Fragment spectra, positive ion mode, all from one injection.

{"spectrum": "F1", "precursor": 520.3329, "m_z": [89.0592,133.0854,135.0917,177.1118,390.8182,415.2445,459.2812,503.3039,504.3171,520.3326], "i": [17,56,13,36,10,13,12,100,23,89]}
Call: [M+NH4]+ of C22H46O12, probably undecaethylene glycol, OCCOCCOCCOCCOCCOCCOCCOCCOCCOCCOCCO. (p = 0.85). Retention time: 138 s.
Chance of each structure for C22H46O12 [M+NH4]+: undecaethylene glycol, OCCOCCOCCOCCOCCOCCOCCOCCOCCOCCOCCO: 0.85; other: 0.15
Peak formulas, by exact mass: 89.0592 C4H9O2+ from *CCOCCO; 133.0854 C6H13O3+ from *CCOCCOCCO; 177.1118 C8H17O4+ from *CCOCCOCCOCCO; 459.2812 C20H43O11+ from *OCCOCCOCCOCCOCCOCCOCCOCCOCCOCCO; 503.3039 C22H47O12+ (loss of NH3); 520.3326 C22H50NO12+ (precursor)

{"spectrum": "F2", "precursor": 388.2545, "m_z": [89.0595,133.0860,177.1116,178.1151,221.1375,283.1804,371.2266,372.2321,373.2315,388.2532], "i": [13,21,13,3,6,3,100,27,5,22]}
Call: [M+NH4]+ of C16H34O9, probably Octaethylene glycol, OCCOCCOCCOCCOCCOCCOCCOCCO. (p = 0.86). Retention time: 139 s.
Chance of each structure for C16H34O9 [M+NH4]+: Octaethylene glycol, OCCOCCOCCOCCOCCOCCOCCOCCO: 0.86; other: 0.14
Peak formulas, by exact mass: 89.0595 C4H9O2+ from *CCOCCO; 133.0860 C6H13O3+ from *CCOCCOCCO; 177.1116 C8H17O4+ from *CCOCCOCCOCCO; 371.2266 C16H35O9+ (loss of NH3); 388.2532 C16H38NO9+ (precursor)

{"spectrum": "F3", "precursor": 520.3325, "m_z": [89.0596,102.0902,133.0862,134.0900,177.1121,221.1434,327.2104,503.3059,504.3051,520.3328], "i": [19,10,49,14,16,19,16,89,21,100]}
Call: Ion formula probably C22H50NO12+. (p = 0.89). Retention time: 140 s.
Peak formulas, by exact mass: 89.0596 C4H9O2+; 133.0862 C6H13O3+; 177.1121 C8H17O4+; 503.3059 C22H47O12+ (loss of NH3); 504.3051 C21H46NO12+ (loss of CH4); 520.3328 C22H50NO12+ (precursor)

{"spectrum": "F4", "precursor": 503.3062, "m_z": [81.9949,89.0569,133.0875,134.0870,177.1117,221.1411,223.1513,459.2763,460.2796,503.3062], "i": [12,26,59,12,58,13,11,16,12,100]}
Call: Composition C22H47O12+; not identified further. Retention time: 140 s.

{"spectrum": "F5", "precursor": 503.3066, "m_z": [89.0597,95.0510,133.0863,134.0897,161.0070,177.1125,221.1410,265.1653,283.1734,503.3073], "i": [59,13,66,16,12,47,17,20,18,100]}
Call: [M+H]+ of C22H46O12, probably undecaethylene glycol, OCCOCCOCCOCCOCCOCCOCCOCCOCCOCCOCCO. Retention time: 141 s.

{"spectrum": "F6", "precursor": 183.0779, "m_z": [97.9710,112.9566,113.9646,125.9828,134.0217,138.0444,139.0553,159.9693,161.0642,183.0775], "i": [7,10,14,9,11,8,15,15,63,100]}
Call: Ion formula probably C6H16O4P+. This spectrum alone may not be enough to confirm it. Much of the strong signal is not assigned to this ion. Retention time: 141 s.

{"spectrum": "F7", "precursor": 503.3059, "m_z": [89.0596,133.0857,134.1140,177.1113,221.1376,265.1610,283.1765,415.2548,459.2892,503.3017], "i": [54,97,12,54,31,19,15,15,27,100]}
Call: [M+H]+ of C22H46O12, probably undecaethylene glycol, OCCOCCOCCOCCOCCOCCOCCOCCOCCOCCOCCO. (p = 0.85). Retention time: 143 s.
Chance of each structure for C22H46O12 [M+H]+: undecaethylene glycol, OCCOCCOCCOCCOCCOCCOCCOCCOCCOCCOCCO: 0.85; other: 0.15
Peak formulas, by exact mass: 89.0596 C4H9O2+ from *CCOCCO; 133.0857 C6H13O3+ from *CCOCCOCCO; 177.1113 C8H17O4+ from *CCOCCOCCOCCO; 221.1376 C10H21O5+ from *CCOCCOCCOCCOCCO; 283.1765 C12H27O7+ from *OCCOCCOCCOCCOCCOCCO; 415.2548 C18H39O10+ from *OCCOCCOCCOCCOCCOCCOCCOCCOCCO; 503.3017 C22H47O12+ (precursor)

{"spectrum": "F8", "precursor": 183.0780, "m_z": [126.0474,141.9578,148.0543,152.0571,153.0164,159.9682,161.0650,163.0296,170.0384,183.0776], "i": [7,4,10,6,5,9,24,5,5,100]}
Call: Ion formula probably C6H16O4P+. This spectrum alone may not be enough to confirm it. Retention time: 143 s.

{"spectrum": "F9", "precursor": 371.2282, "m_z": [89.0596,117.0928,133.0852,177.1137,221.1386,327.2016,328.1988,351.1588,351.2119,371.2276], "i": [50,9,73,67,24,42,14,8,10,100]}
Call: Composition C16H35O9+; not identified further. A better scan would help confirm this. (p = 0.92). Retention time: 144 s.
Peak formulas, by exact mass: 89.0596 C4H9O2+; 133.0852 C6H13O3+; 221.1386 C10H21O5+ (loss of C6H14O4); 327.2016 C14H31O8+ (loss of C2H4O); 371.2276 C16H35O9+ (precursor)

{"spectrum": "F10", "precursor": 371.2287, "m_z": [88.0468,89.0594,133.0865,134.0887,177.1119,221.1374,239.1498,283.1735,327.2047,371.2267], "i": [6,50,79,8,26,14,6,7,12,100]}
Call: Composition C16H35O9+; not identified further. A better scan would help confirm this. (p = 0.93). Retention time: 145 s.
Peak formulas, by exact mass: 89.0594 C4H9O2+; 133.0865 C6H13O3+; 177.1119 C8H17O4+ (loss of C8H18O5); 221.1374 C10H21O5+ (loss of C6H14O4); 239.1498 C10H23O6+ (loss of C6H12O3); 283.1735 C12H27O7+ (loss of C4H8O2); 371.2267 C16H35O9+ (precursor)

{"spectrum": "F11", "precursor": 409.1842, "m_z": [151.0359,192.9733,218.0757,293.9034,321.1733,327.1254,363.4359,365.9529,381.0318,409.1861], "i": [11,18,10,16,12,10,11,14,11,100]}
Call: Composition C16H34KO9+; not identified further. Another ion of the same compound would help confirm this. Retention time: 148 s.

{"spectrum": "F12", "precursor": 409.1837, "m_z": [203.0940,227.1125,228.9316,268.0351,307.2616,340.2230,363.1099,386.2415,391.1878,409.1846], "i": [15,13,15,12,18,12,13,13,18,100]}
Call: Composition C16H34KO9+; not identified further. Another ion of the same compound would help confirm this. Much of the strong signal is not assigned to this ion. Retention time: 149 s.

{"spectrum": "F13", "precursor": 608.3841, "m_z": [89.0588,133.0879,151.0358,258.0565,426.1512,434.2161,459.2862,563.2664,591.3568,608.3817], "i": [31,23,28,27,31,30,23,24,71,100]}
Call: Ion formula probably C26H58NO14+. A better scan would help confirm this. Retention time: 151 s.

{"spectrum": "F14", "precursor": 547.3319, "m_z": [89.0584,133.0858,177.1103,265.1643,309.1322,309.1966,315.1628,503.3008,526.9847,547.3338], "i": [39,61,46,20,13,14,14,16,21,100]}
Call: [M+H]+ of C24H50O13; best candidate, uncertain: dodecaethylene glycol, OCCOCCOCCOCCOCCOCCOCCOCCOCCOCCOCCOCCO. Retention time: 152 s.

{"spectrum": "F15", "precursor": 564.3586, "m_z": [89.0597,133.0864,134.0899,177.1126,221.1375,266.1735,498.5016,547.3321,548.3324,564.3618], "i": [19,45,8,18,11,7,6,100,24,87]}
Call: [M+NH4]+ of C24H50O13, probably dodecaethylene glycol, OCCOCCOCCOCCOCCOCCOCCOCCOCCOCCOCCOCCO. (p = 0.85). Retention time: 153 s.
Chance of each structure for C24H50O13 [M+NH4]+: dodecaethylene glycol, OCCOCCOCCOCCOCCOCCOCCOCCOCCOCCOCCOCCO: 0.85; other: 0.15
Peak formulas, by exact mass: 89.0597 C4H9O2+ from *CCOCCO; 133.0864 C6H13O3+ from *CCOCCOCCO; 177.1126 C8H17O4+ from *CCOCCOCCOCCO; 221.1375 C10H21O5+ from *CCOCCOCCOCCOCCO; 266.1735 C15H24NO3+; 547.3321 C24H51O13+ (loss of NH3); 564.3618 C24H54NO13+ (precursor)

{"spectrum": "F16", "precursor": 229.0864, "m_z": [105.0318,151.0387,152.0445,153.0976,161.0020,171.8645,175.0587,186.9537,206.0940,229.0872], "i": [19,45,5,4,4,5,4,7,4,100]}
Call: Tentatively oxybenzone, COc1ccc(C(=O)c2ccccc2)c(O)c1 or a related isomer (C14H12O3, [M+H]+). (p = 0.61). Retention time: 154 s.
Chance of each structure for C14H12O3 [M+H]+: oxybenzone, COc1ccc(C(=O)c2ccccc2)c(O)c1: 0.44; (2-hydroxy-5-methoxyphenyl)-phenylmethanone, COc1ccc(O)c(C(=O)c2ccccc2)c1: 0.08; (4-hydroxy-3-methoxyphenyl)-phenylmethanone, COc1cc(C(=O)c2ccccc2)ccc1O: 0.03; other: 0.45
Peak formulas, by exact mass: 151.0387 C8H7O3+ (loss of C6H6); 229.0872 C14H13O3+ (precursor)

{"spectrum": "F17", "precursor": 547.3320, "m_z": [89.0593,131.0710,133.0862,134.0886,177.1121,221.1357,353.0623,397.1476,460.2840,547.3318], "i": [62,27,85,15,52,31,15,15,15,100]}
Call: [M+H]+ of C24H50O13; best candidate, uncertain: dodecaethylene glycol, OCCOCCOCCOCCOCCOCCOCCOCCOCCOCCOCCOCCO. Retention time: 154 s.

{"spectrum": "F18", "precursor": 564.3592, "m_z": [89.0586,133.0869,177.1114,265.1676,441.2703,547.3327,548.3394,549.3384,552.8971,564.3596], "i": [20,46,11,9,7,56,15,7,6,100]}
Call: [M+NH4]+ of C24H50O13, probably dodecaethylene glycol, OCCOCCOCCOCCOCCOCCOCCOCCOCCOCCOCCOCCO. (p = 0.78). Retention time: 155 s.
Chance of each structure for C24H50O13 [M+NH4]+: dodecaethylene glycol, OCCOCCOCCOCCOCCOCCOCCOCCOCCOCCOCCOCCO: 0.78; other: 0.22
Peak formulas, by exact mass: 89.0586 C4H9O2+ from *CCOCCO; 133.0869 C6H13O3+ from *CCOCCOCCO; 177.1114 C8H17O4+ from *CCOCCOCCOCCO; 547.3327 C24H51O13+ (loss of NH3); 564.3596 C24H54NO13+ (precursor)

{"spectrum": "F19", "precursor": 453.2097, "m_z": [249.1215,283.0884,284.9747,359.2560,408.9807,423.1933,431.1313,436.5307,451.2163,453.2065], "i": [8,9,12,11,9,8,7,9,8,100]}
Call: Composition C18H38KO10+; not identified further. Another ion of the same compound would help confirm this. Retention time: 157 s.

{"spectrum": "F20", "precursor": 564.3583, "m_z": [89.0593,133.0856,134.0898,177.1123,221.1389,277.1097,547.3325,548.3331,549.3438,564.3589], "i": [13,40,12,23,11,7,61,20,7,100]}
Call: [M+NH4]+ of C24H50O13, probably dodecaethylene glycol, OCCOCCOCCOCCOCCOCCOCCOCCOCCOCCOCCOCCO. Likely class: Organooxygen compounds. (p = 0.85). Retention time: 158 s.
Chance of each structure for C24H50O13 [M+NH4]+: dodecaethylene glycol, OCCOCCOCCOCCOCCOCCOCCOCCOCCOCCOCCOCCO: 0.85; other: 0.15
Peak formulas, by exact mass: 89.0593 C4H9O2+ from *CCOCCO; 133.0856 C6H13O3+ from *CCOCCOCCO; 177.1123 C8H17O4+ from *CCOCCOCCOCCO; 221.1389 C10H21O5+ from *CCOCCOCCOCCOCCO; 547.3325 C24H51O13+ (loss of NH3); 564.3589 C24H54NO13+ (precursor)

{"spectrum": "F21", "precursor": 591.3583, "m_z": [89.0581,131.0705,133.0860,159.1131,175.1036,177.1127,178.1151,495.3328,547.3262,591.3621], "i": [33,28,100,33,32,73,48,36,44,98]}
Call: [M+H]+ of C26H54O14, probably HO-PEG13-OH, OCCOCCOCCOCCOCCOCCOCCOCCOCCOCCOCCOCCOCCO. Retention time: 158 s.

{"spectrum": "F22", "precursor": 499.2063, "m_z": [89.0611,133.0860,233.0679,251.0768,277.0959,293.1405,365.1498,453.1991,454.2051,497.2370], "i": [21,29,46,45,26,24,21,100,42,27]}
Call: Neutral losses: CH2O2 to 453.1991. Fragments with one fitting formula: 89.0611 C4H9O2+. Retention time: 159 s.

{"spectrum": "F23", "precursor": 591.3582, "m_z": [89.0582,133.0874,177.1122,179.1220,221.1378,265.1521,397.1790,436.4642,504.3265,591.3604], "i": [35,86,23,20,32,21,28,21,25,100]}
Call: Ion formula probably C26H55O14+. Retention time: 160 s.

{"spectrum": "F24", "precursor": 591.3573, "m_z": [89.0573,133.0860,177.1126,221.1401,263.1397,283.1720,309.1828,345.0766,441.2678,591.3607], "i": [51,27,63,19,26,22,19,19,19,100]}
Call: Ion formula probably C26H55O14+. A better scan would help confirm this. Retention time: 163 s.

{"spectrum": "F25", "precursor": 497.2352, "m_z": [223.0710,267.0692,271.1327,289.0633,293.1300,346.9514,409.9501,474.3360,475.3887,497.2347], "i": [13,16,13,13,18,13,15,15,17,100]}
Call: Ion formula probably C20H42KO11+. Another ion of the same compound would help confirm this. Retention time: 167 s.

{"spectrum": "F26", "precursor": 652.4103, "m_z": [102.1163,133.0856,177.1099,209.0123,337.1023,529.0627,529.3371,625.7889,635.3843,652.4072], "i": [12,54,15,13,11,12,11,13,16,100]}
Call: Ion formula probably C28H62NO15+. A better scan would help confirm this. Retention time: 170 s.

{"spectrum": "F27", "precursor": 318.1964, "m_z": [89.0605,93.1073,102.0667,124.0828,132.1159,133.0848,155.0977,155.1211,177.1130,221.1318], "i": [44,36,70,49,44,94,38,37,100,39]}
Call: Fragments with one fitting formula: 89.0605 C4H9O2+. Retention time: 171 s.

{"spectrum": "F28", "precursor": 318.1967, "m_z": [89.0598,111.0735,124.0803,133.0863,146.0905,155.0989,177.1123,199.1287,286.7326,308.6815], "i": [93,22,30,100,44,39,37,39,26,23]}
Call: Fragments with one fitting formula: 89.0598 C4H9O2+. Retention time: 173 s.

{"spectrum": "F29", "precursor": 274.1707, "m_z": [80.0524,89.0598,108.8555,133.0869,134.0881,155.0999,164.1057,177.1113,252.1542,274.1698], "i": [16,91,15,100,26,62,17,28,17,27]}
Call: No confident match or formula. Retention time: 175 s.

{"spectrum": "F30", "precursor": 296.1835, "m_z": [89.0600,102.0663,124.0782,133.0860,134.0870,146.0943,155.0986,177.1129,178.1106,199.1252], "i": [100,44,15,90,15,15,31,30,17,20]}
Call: Ion formula probably C14H27NNaO4+. Another ion of the same compound would help confirm this. (p = 0.69). Retention time: 182 s.
Peak formulas, by exact mass: 146.0943 C8H13NNa+ (loss of C6H14O4)

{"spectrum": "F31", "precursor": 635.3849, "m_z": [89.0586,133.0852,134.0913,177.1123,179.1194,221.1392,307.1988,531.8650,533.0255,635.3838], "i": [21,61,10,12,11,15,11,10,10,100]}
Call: Ion formula probably C28H59O15+. A better scan would help confirm this. Retention time: 183 s.

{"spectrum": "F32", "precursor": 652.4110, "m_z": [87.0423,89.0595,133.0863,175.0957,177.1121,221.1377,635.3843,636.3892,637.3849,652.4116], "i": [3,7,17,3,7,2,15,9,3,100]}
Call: [M+NH4]+ of C28H58O15, probably HO-PEG14-OH, OCCOCCOCCOCCOCCOCCOCCOCCOCCOCCOCCOCCOCCOCCO. (p = 0.80). Retention time: 185 s.
Chance of each structure for C28H58O15 [M+NH4]+: HO-PEG14-OH, OCCOCCOCCOCCOCCOCCOCCOCCOCCOCCOCCOCCOCCOCCO: 0.80; other: 0.20
Peak formulas, by exact mass: 89.0595 C4H9O2+ from *CCOCCO; 133.0863 C6H13O3+ from *CCOCCOCCO; 175.0957 C8H15O4+; 177.1121 C8H17O4+ from *CCOCCOCCOCCO; 221.1377 C10H21O5+ from *CCOCCOCCOCCOCCO; 635.3843 C28H59O15+ (loss of NH3); 652.4116 C28H62NO15+ (precursor)

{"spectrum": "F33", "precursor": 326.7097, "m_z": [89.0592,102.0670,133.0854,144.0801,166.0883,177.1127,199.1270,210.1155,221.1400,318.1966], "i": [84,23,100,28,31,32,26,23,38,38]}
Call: Fragments with one fitting formula: 89.0592 C4H9O2+. Retention time: 185 s.

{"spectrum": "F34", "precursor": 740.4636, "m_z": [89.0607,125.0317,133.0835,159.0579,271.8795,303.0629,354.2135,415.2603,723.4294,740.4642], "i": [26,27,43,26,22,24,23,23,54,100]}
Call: Ion formula probably C32H70NO17+. A better scan would help confirm this. Retention time: 185 s.

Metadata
Source given for the study: Homo sapiens
Acquired on: maXis
Sample metadata: material: personal beauty product; method: UPLC-Q-TOF maXis positive mode
Title: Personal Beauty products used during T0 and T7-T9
